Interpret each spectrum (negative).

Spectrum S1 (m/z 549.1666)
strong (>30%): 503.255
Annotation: Best ion formula, uncertain: C19H33O18-. Some main peaks are unassigned, so the spectrum may be mixed. Observed at 1217 s. Collision energy 35.

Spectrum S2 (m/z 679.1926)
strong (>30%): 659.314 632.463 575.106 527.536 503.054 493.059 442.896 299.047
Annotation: Best ion formula, uncertain: C24H39O22-. A better scan would help confirm this. Some main peaks are unassigned, so the spectrum may be mixed. Observed at 1224 s. Collision energy 35.

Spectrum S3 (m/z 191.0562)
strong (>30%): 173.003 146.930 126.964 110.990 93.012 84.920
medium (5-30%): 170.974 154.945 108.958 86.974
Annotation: Best ion formula, uncertain: C7H11O6-. A better scan would help confirm this. Some main peaks are unassigned, so the spectrum may be mixed. Observed at 1231 s. Collision energy 35.

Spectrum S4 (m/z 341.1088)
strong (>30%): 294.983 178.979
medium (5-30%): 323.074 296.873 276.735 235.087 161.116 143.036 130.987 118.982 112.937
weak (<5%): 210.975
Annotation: Best ion formula, uncertain: C12H21O11-. This ion alone may not settle the call. Some main peaks are unassigned, so the spectrum may be mixed. Observed at 1233 s. Collision energy 35.

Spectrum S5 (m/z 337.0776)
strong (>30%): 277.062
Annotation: Best ion formula, uncertain: C12H17O11-. A better scan would help confirm this. Some main peaks are unassigned, so the spectrum may be mixed. Observed at 1237 s. Collision energy 35.

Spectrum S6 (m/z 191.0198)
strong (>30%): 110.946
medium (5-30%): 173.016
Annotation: Best ion formula, uncertain: C6H7O7-. A better scan would help confirm this. Some main peaks are unassigned, so the spectrum may be mixed. Observed at 1255 s. Collision energy 35.

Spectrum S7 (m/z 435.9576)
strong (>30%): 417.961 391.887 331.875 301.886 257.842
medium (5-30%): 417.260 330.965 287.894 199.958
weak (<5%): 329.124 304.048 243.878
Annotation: Likely inorganic or metal-containing ion. Observed at 1261 s. Collision energy 35.

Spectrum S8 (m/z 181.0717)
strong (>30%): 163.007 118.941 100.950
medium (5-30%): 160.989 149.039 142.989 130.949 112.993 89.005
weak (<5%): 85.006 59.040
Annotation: Best ion formula, uncertain: C6H13O6-. Some main peaks are unassigned, so the spectrum may be mixed. Observed at 1271 s. Collision energy 35.

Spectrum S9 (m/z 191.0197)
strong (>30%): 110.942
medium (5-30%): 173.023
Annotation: Best ion formula, uncertain: C6H7O7-. A better scan would help confirm this. Some main peaks are unassigned, so the spectrum may be mixed. The spectrum may be mixed. Observed at 1277 s. Collision energy 35.

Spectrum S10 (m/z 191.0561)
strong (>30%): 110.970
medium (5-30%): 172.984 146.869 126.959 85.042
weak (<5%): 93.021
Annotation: Best ion formula, uncertain: C7H11O6-. Some main peaks are unassigned, so the spectrum may be mixed. The spectrum may be mixed. Observed at 1281 s. Collision energy 35.

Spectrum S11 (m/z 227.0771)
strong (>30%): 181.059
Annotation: Composition C7H15O8-; not identified further. A better scan would help confirm this. Some main peaks are unassigned, so the spectrum may be mixed. Observed at 1284 s. Collision energy 35.

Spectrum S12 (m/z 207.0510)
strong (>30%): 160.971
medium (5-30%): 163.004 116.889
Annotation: Composition C7H11O7-; not identified further. A better scan would help confirm this. Some main peaks are unassigned, so the spectrum may be mixed. Observed at 1284 s. Collision energy 35.

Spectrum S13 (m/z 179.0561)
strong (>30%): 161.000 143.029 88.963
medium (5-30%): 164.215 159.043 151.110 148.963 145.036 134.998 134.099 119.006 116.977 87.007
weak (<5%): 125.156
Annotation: Best ion formula, uncertain: C6H11O6-. Some main peaks are unassigned, so the spectrum may be mixed. Observed at 1285 s. Collision energy 35.

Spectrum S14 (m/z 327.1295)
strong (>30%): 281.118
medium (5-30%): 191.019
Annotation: Best ion formula, uncertain: C12H23O10-. Some main peaks are unassigned, so the spectrum may be mixed. Observed at 1291 s. Collision energy 35.

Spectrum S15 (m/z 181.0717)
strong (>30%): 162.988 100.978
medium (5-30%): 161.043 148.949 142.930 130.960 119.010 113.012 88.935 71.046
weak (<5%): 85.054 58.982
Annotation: Best ion formula, uncertain: C6H13O6-. Some main peaks are unassigned, so the spectrum may be mixed. Observed at 1294 s. Collision energy 35.

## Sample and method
Listed for the study as a whole: Petroselinum crispum, blank sample
Instrument: LTQ-FT (Thermo Fisher Scientific)
Run details: tissue: shoot; organism: Petroselinum crispum; treatment: greenhouse grown, 15N labeled; cultivar: Paramount
Dataset: LC-MS analysis of parsley
